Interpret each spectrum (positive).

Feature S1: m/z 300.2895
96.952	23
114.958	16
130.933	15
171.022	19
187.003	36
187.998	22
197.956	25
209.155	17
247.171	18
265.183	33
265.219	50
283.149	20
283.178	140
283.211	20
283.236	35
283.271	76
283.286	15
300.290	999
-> Ion formula probably C18H38NO2+. This scan alone may not settle the call. It comes off at 153 s.

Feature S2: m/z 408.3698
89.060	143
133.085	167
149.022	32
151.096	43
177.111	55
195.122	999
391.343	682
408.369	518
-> Neutral losses: NH3 to 391.343. Tentatively 2-[2-[2-(2-tetradecoxyethoxy)ethoxy]ethoxy]ethanol, CCCCCCCCCCCCCCOCCOCCOCCOCCO or a related isomer (C22H46O5, [M+NH4]+). Class: Organooxygen compounds. (p = 0.51). It comes off at 156 s.
Ranked candidates for C22H46O5 [M+NH4]+: 2-[2-[2-(2-tetradecoxyethoxy)ethoxy]ethoxy]ethanol, CCCCCCCCCCCCCCOCCOCCOCCOCCO, p=0.51; other, p=0.49

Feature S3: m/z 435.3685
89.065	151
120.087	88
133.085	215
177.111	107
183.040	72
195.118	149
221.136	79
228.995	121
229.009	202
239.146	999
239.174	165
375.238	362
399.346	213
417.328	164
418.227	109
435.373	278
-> Neutral losses: 2 H2O to 399.346. Likely formula C24H50O6 ([M+H]+, ion C24H51O6+). It comes off at 156 s.

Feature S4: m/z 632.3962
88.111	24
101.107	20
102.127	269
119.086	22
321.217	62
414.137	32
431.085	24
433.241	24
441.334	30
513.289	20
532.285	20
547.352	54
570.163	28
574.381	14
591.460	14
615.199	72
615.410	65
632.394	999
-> Fragments with one fitting formula: 119.086 C9H11+, 102.127 C6H16N+, 101.107 C5H13N2+. No confident formula. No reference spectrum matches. It comes off at 157 s.

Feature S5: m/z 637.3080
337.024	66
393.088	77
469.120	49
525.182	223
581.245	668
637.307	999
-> Neutral losses: C4H8 to 581.245. Ion formula probably C33H51O8P2+. Another ion of the same compound would help confirm this. (p = 0.75). It comes off at 157 s.

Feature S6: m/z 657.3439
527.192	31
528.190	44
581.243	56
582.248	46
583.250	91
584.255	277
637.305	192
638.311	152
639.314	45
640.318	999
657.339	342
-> Neutral losses: NH3 to 640.318. Formula candidates: C41H45N4O4+, score 0.21. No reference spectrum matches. It comes off at 159 s.

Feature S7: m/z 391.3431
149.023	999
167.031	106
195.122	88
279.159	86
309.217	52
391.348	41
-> Ion formula probably C22H47O5+. Another ion of the same compound would help confirm this. It comes off at 161 s.

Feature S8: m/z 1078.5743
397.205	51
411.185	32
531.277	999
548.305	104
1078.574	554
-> Ion formula probably C66H80NO12+. Another ion of the same compound would help confirm this. Some main peaks are unassigned, so the spectrum may be mixed. It comes off at 163 s.

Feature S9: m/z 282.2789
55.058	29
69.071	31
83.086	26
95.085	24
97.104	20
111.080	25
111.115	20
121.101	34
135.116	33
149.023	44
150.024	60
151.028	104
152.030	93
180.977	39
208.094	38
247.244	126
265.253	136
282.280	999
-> Ion formula probably C18H36NO+. It comes off at 164 s.

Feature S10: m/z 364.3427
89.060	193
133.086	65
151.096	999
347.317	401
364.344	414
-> [M+NH4]+ of C20H42O4; probably 2-[2-(2-tetradecoxyethoxy)ethoxy]ethanol, CCCCCCCCCCCCCCOCCOCCOCCO or a near isomer. Class: Organooxygen compounds. (p = 0.72). It comes off at 164 s.
Ranked candidates for C20H42O4 [M+NH4]+: 2-[2-(2-tetradecoxyethoxy)ethoxy]ethanol, CCCCCCCCCCCCCCOCCOCCOCCO, p=0.72; other, p=0.28

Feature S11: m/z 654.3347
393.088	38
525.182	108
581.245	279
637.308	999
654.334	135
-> Neutral losses: NH3 to 637.308. [M+NH4]+ of C33H50O8P2; best candidate, uncertain: CC(C)(C)c1ccc(OP2(=O)OCC3(CO2)COP(=O)(Oc2ccc(C(C)(C)C)cc2C(C)(C)C)OC3)c(C(C)(C)C)c1. (p = 0.63). It comes off at 165 s.
Ranked candidates for C33H50O8P2 [M+NH4]+: CC(C)(C)c1ccc(OP2(=O)OCC3(CO2)COP(=O)(Oc2ccc(C(C)(C)C)cc2C(C)(C)C)OC3)c(C(C)(C)C)c1, p=0.63; other, p=0.37

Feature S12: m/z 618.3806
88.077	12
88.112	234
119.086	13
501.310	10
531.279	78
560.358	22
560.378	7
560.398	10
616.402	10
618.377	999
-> Fragments with one fitting formula: 119.086 C9H11+, 88.112 C5H14N+. No confident formula. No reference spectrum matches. It comes off at 173 s.

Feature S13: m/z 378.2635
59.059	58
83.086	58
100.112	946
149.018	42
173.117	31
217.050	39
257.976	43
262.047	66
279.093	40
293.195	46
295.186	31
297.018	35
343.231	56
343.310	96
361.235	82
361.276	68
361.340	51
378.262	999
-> Ion formula probably C22H36NO4+. This scan alone may not settle the call. (p = 0.79). It comes off at 175 s.

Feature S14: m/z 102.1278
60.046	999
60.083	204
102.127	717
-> Ion formula probably C6H16N+. It comes off at 176 s.

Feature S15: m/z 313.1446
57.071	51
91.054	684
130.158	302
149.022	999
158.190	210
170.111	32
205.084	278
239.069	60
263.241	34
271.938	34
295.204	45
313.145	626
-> Ion formula probably C19H21O4+. This spectrum alone may not be enough to confirm it. It comes off at 177 s.

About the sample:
Organism or sample type: Mus musculus
Material: plasma
Strain: C57BL/6
Time: 24 weeks of age
Treatment: control diet
Title: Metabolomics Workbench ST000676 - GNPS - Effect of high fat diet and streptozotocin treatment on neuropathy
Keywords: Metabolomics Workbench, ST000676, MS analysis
